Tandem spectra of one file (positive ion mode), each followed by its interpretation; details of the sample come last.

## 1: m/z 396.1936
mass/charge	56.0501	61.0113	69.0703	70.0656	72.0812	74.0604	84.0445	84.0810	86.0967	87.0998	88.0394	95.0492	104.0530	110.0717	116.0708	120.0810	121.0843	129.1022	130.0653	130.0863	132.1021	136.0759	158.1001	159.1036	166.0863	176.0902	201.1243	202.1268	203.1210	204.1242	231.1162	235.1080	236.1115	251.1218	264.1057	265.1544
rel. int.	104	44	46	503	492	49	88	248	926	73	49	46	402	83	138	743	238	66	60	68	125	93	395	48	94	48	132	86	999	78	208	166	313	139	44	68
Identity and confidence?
By mass alone: 130.0653 C9H8N+, 116.0708 C5H10NO2+, 86.0967 C5H12N+, 84.0810 C5H10N+, 84.0445 C4H6NO+, 72.0812 C4H10N+, 70.0656 C4H8N+, 56.0501 C3H6N+. Often a marker: 86.0967 (leucine or isoleucine immonium), 84.0810 (lysine or pipecolate immonium), 70.0656 (proline immonium); isomers are possible. No confident formula. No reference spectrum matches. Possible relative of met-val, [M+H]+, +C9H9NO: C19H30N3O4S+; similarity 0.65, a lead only. RT 2.5 min.

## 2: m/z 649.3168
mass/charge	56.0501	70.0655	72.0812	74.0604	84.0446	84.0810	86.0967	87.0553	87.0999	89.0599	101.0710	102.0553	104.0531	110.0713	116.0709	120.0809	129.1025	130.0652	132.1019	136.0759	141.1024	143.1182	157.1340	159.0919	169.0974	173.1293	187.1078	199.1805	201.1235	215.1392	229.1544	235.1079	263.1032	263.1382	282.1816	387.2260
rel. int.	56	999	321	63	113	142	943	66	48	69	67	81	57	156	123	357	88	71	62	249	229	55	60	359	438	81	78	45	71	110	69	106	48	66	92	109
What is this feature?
C30H45N6O10+; most likely C30H44N6O10 as [M+H]+. No structure assigned. A better scan would help confirm this. (p = 0.78). RT 2.5 min.
Possible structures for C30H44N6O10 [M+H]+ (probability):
CC(C)CC(NC(=O)C(N)CO)C(=O)NC(CC(=O)O)C(=O)NC(Cc1ccccc1)C(=O)N1CCCC1C(=O)NC(C)C(=O)O (in silico) 0.12
none of these 0.88

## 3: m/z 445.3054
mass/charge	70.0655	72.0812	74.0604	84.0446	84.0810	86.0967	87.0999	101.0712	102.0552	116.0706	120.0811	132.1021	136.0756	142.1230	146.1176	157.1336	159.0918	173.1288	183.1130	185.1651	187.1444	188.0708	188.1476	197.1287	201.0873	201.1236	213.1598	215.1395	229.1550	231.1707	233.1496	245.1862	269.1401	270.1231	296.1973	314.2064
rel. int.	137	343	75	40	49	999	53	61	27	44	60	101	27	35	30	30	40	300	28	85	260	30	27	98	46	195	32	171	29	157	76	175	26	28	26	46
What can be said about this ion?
Ion formula probably C21H41N4O6+. A better scan would help confirm this. (p = 0.71). RT 2.5 min.

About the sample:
Organism or sample type: Mus musculus
Acquired on: QExactive
Study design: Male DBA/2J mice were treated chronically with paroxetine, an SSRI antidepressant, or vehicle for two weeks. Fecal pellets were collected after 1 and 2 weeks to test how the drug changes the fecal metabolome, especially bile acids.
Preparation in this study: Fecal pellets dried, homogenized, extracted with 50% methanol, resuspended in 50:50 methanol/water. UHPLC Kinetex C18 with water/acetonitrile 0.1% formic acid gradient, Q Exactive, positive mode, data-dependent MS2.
Strain: DBA/2J
Time: 2 weeks
Material: feces
Title: Mouse Paroxetine administration
